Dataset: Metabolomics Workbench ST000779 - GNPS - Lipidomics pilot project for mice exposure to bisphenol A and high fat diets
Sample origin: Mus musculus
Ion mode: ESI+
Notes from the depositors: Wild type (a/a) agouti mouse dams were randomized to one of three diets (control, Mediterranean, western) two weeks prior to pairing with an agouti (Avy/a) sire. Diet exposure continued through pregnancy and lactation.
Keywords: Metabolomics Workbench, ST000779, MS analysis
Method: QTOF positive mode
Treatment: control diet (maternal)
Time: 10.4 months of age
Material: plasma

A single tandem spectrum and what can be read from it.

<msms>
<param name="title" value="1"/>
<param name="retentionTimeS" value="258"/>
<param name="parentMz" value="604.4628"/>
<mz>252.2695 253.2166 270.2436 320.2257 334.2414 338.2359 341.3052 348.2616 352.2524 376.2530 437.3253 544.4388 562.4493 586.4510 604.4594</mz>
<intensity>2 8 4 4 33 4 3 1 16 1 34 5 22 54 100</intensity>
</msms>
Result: Tentatively CCCCCCCCC=CCCCCCCCCC(O)C(=O)NC(CS(=O)(=O)O)C(O)CCCCCCCCCC or a related isomer (C33H65NO6S, [M+H]+).
Annotated peaks: 604.4594 C33H66NO6S+ (precursor); 586.4510 C33H64NO5S+ loss of H2O; 562.4493 C31H64NO5S+ loss of C2H2O; 544.4388 C31H62NO4S+ loss of C2H4O2; 352.2524 C17H38NO4S+; 341.3052 C21H41O3+; 338.2359 C16H36NO4S+; 334.2414 C17H36NO3S+; 320.2257 C16H34NO3S+; 270.2436 C16H32NO2+; 253.2166 C16H29O2+
